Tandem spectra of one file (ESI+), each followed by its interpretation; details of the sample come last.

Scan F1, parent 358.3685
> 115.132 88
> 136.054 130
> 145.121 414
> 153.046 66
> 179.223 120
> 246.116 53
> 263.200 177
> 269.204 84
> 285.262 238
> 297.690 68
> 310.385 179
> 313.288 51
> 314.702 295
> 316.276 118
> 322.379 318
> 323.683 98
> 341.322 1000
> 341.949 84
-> Tentative composition C22H48NO2+. Some main peaks are unassigned, so the spectrum may be mixed. Eluted at 24.1 min.

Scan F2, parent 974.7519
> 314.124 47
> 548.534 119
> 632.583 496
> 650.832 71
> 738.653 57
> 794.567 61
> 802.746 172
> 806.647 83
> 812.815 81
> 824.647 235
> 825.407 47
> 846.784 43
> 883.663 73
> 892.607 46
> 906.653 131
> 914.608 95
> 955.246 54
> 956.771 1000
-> Tentative composition C54H104NO13+. A better scan would help confirm this. Eluted at 24.2 min.

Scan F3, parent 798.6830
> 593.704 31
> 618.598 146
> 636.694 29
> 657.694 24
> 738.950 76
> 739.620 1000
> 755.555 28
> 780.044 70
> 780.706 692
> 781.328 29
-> Tentative composition C47H92NO8+. A better scan would help confirm this. Some main peaks are unassigned, so the spectrum may be mixed. Eluted at 24.2 min.

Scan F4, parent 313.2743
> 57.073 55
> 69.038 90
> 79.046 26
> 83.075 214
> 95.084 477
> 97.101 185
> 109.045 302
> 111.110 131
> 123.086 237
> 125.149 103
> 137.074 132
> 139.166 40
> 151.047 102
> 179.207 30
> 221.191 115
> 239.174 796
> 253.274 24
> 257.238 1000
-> Composition C19H37O3+; not identified further. A better scan would help confirm this. Some main peaks are unassigned, so the spectrum may be mixed. Eluted at 24.3 min.

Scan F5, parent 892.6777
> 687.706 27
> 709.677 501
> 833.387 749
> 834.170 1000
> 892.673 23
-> Composition C50H96NNaO8P+; not identified further. A better scan would help confirm this. Some main peaks are unassigned, so the spectrum may be mixed. Eluted at 24.3 min.

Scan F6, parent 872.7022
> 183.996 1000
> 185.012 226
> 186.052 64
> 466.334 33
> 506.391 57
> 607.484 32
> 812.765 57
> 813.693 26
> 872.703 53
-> Tentative composition C50H97NO8P+. The selected precursor is its M+2 isotope peak. Eluted at 24.3 min.

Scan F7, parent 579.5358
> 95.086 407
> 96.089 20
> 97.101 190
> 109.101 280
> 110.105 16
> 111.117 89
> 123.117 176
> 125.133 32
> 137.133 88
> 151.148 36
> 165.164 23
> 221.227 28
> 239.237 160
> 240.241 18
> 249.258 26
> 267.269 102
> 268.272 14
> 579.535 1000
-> Tentative composition C37H71O4+. Eluted at 24.3 min.
Fragment ions: 579.535: C37H71O4+ (precursor); 267.269: C18H35O+; 249.258: C18H33+; 239.237: C16H31O+; 221.227: C16H29+; 165.164: C12H21+; 151.148: C11H19+; 137.133: C10H17+; 125.133: C9H17+; 123.117: C9H15+; 111.117: C8H15+; 109.101: C8H13+; 97.101: C7H13+; 95.086: C7H11+

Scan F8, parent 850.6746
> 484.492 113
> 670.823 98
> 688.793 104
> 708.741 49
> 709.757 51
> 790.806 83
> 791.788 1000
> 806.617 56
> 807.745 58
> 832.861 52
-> Tentative composition C48H93NNaO9+. Another ion of the same compound would help confirm this. Eluted at 24.3 min.

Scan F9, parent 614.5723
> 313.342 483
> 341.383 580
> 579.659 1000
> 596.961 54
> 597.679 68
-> Tentative composition C37H76NO5+. A better scan would help confirm this. Some main peaks are unassigned, so the spectrum may be mixed. Eluted at 24.4 min.

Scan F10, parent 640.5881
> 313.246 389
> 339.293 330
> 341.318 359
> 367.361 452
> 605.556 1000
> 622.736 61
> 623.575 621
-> Tentative composition C39H78NO5+. Eluted at 24.4 min.

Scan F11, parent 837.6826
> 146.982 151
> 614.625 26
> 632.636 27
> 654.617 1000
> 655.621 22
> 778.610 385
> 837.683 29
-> Likely the lipid SM 42:1;O2 (C47H95N2O6P, [M+Na]+). Eluted at 24.4 min.
Fragment ions: 837.683: C47H95N2NaO6P+ (precursor); 778.610: C44H86NNaO6P+ (loss of C3H9N); 146.982: C2H5NaO4P+

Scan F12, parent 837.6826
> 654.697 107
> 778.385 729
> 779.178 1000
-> Composition C47H95N2NaO6P+; not identified further. A better scan would help confirm this. Some main peaks are unassigned, so the spectrum may be mixed. Eluted at 24.4 min.

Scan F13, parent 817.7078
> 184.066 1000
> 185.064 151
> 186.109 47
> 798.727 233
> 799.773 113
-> A weak lead: SM 42:1;O2, C47H96N2O6P, [M]+. The selected precursor is its M+2 isotope peak. Eluted at 24.4 min.

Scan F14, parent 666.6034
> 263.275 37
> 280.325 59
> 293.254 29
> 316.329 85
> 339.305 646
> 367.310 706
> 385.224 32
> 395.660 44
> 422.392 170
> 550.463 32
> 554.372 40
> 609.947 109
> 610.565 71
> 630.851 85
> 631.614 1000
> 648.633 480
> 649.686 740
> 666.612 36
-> Tentative composition C41H80NO5+. A better scan would help confirm this. Some main peaks are unassigned, so the spectrum may be mixed. Eluted at 24.5 min.

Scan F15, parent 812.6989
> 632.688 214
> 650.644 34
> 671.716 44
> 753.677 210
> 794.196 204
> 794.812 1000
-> Composition C48H94NO8+; not identified further. A better scan would help confirm this. Some main peaks are unassigned, so the spectrum may be mixed. Eluted at 24.5 min.

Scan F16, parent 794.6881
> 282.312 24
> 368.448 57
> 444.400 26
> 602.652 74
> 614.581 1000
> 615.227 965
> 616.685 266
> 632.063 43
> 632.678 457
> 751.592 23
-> Composition C48H92NO7+; not identified further. A better scan would help confirm this. Eluted at 24.6 min.

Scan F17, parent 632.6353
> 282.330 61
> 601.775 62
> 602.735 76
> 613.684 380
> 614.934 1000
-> Tentative composition C42H82NO2+. A better scan would help confirm this. Some main peaks are unassigned, so the spectrum may be mixed. Eluted at 24.6 min.

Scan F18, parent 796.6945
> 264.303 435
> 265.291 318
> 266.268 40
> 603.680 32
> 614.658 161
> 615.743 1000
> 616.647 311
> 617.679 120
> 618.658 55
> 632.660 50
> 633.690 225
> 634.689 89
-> Tentative composition C48H92NO7+. The selected precursor is its M+2 isotope peak. Eluted at 24.6 min.

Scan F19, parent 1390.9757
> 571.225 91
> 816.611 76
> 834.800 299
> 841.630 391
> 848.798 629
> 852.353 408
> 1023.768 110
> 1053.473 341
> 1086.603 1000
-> Tentative composition C75H142NO17P2+. A better scan would help confirm this. Some main peaks are unassigned, so the spectrum may be mixed. Eluted at 24.7 min.

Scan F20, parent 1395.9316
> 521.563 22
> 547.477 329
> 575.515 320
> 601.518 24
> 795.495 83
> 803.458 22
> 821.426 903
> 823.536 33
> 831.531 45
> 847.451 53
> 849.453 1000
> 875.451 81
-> Tentative composition C75H138NaO17P2+. A better scan would help confirm this. Some main peaks are unassigned, so the spectrum may be mixed. Eluted at 24.7 min.

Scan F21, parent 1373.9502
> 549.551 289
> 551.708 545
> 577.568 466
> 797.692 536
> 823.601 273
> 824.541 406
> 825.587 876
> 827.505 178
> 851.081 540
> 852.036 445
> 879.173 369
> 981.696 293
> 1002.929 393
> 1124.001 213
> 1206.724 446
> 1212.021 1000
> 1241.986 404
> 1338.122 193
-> Tentative composition C75H139O17P2+. Another ion of the same compound would help confirm this. Eluted at 24.7 min.

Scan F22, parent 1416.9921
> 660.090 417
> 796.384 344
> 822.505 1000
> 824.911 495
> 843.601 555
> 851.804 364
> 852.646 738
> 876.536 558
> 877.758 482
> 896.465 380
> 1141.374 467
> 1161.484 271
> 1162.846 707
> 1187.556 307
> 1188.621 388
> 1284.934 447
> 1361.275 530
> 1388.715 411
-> Tentative composition C77H144NO17P2+. Some main peaks are unassigned, so the spectrum may be mixed. Eluted at 24.7 min.

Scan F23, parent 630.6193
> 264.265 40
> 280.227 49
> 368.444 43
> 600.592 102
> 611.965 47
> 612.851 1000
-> Tentative composition C42H80NO2+. Some main peaks are unassigned, so the spectrum may be mixed. Eluted at 24.8 min.

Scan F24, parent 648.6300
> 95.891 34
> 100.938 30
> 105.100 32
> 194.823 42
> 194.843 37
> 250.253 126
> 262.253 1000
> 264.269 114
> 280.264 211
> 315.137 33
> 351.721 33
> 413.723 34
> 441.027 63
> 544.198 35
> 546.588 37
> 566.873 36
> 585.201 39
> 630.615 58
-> C42H82NO3+; most likely C42H81NO3 as [M+H]+. No structure assigned. A better scan would help confirm this. Eluted at 24.8 min.
Fragment ions: 280.264: C18H34NO+; 264.269: C18H34N+; 262.253: C18H32N+; 250.253: C17H32N+

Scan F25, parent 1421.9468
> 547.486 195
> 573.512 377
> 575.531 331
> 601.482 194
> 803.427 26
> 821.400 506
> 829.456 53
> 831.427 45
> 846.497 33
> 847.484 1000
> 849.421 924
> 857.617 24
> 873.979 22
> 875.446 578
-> Tentative composition C77H140NaO17P2+. Another ion of the same compound would help confirm this. Some main peaks are unassigned, so the spectrum may be mixed. Eluted at 24.8 min.

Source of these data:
Species: Homo sapiens
Mass spectrometer: LTQ Orbitrap Velos
Treatment: viral protein N plasmid
Time: 48 h
Strain: HEK293T
Material: cells
Project: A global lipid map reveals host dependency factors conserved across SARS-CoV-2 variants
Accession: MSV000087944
